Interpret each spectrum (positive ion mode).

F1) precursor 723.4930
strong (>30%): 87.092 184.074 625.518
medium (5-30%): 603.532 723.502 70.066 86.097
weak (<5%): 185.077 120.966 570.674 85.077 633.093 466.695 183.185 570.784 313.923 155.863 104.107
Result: Precursor loses H3PO4 to 625.518. Small ions: 87.092 C4H11N2+, 70.066 C4H8N+. Ranked ion formulas (unconfirmed): C36H72N2O10P+ (65% of fragment height). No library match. RT 11.9 min.

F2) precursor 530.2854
strong (>30%): 389.306 164.009 [C2H8NNaO4P+] 487.244 [C22H41NaO8P+ (C2H5N lost)] 530.286 [C24H46NNaO8P+ (precursor)]
medium (5-30%): 120.967 367.286 441.237 [C21H39NaO6P+ (C3H7NO2 lost)] 389.266 [C22H38NaO4+] 184.074
weak (<5%): 405.358 416.425 484.585 74.898 86.057
Result: Tentative composition C24H46NNaO8P+. RT 11.6 min.

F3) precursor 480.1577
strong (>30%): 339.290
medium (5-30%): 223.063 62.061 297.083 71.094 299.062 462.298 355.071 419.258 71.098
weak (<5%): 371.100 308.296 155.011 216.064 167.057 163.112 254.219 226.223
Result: Reads as metal adduct ion. RT 11.5 min.

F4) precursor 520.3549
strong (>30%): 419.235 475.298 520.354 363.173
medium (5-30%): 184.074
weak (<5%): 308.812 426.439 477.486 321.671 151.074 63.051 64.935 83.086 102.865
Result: Precursor loses C2H7N to 475.298. Ranked ion formulas (unconfirmed): C30H51NO4P+ (71% of fragment height). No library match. RT 11.5 min.

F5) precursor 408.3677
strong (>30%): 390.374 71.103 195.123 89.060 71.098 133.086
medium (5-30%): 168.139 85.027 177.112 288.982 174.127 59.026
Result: Small ions: 168.139 C10H18NO+, 133.086 C6H13O3+, 89.060 C4H9O2+. No formula scored well. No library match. RT 10.9 min.

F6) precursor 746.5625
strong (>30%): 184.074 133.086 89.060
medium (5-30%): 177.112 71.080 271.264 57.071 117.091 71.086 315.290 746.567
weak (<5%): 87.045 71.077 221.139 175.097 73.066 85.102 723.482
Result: Small ions: 133.086 C6H13O3+, 117.091 C6H13O2+, 89.060 C4H9O2+. No formula scored well. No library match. RT 11.1 min.

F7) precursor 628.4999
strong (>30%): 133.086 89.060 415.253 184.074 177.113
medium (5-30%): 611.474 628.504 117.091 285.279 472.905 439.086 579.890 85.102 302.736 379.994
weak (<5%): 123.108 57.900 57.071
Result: Precursor loses NH3 to 611.474. Small ions: 133.086 C6H13O3+, 117.091 C6H13O2+, 89.060 C4H9O2+. No formula scored well. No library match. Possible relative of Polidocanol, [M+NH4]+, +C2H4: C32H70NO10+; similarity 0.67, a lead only. RT 12.0 min.

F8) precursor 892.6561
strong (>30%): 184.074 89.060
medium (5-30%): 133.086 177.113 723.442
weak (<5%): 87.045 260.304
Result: Small ions: 133.086 C6H13O3+, 89.060 C4H9O2+. No formula scored well. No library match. RT 11.5 min.

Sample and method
Sample origin: Mus musculus
MS platform: Q Exactive
Genotype: wild type
Material: whole brain
Extract: chloroform lipid extract, 3x diluted
Title: MetaboLights MTBLS378 - GNPS FDR-controlled metabolite annotation for high-resolution imaging mass spectrometry imaging MS (LC-MS assay)
Repository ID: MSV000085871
